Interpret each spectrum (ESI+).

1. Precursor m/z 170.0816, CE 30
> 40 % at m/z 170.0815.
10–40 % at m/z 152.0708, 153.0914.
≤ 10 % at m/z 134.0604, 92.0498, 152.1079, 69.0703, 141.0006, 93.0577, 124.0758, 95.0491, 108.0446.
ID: [M+H]+ of C8H11NO3, probably pyridoxine, Cc1ncc(CO)c(CO)c1O. Class: Pyridines and derivatives. The spectrum may be mixed. Elutes at 4.2 min.
Assigned peaks: 170.0815 = C8H12NO3+ (precursor); 152.0708 = C8H10NO2+ (loss of H2O); 134.0604 = C8H8NO+ (loss of 2 H2O); 124.0758 = C7H10NO+ (loss of CH2O2); 108.0446 = C6H6NO+ (loss of C2H6O2); 95.0491 = C6H7O+ (loss of C2H5NO2); 92.0498 = C6H6N+ (loss of C2H6O3); 69.0703 = C5H9+ (loss of C3H3NO3)
Candidates for C8H11NO3 [M+H]+, with the chance of each: pyridoxine, Cc1ncc(CO)c(CO)c1O: 75%; 1-pyridin-3-ylpropane-1,2,3-triol, OCC(O)C(O)c1cccnc1: 11%; 1-(2-hydroxyethyl)-2H-pyridine-5-carboxylic acid, O=C(O)C1=CN(CCO)CC=C1: 3%; none of these: 11%

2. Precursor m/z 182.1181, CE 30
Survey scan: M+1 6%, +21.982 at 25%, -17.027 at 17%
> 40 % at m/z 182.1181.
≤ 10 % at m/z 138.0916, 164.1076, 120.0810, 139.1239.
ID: [M+H]+ of C10H15NO2; best candidate, uncertain: N-Phenyldiethanolamine, OCCN(CCO)c1ccccc1. Elutes at 5.3 min.
Assigned peaks: 182.1181 = C10H16NO2+ (precursor); 164.1076 = C10H14NO+ (loss of H2O); 138.0916 = C8H12NO+ (loss of C2H4O); 120.0810 = C8H10N+ (loss of C2H6O2)
Candidates for C10H15NO2 [M+H]+, with the chance of each: N-Phenyldiethanolamine, OCCN(CCO)c1ccccc1: 59%; none of these: 41%

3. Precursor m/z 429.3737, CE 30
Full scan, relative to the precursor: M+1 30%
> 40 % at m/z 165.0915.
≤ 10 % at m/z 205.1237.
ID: Tentative composition C29H49O2+. Elutes at 5.3 min.
Assigned peaks: 205.1237 = C13H17O2+; 165.0915 = C10H13O2+
Candidates for C29H48O2 [M+H]+, with the chance of each: Cc1c(C)c2c(c(C)c1O)CCC(C)(C=CCC(C)CCCC(C)CCCC(C)C)O2: 26%; C=C(C)C(CCC(C)CCCC(C)C)CCC1(C)CCc2c(C)c(O)c(C)c(C)c2O1: 3%; Cc1c(C)c2c(c(C)c1O)CCC(C)(CCCC(C)CCCC(C)CCC1CC1C)O2: 3%; none of these: 68%

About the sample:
Organism or sample type: Homo sapiens
Instrument: Thermo Q Exactive Plus Orbitrap
This injection: material: jejunum lumen supernatant; time: time point 8; method: HILIC, positive mode; factor: Time point 8
Study: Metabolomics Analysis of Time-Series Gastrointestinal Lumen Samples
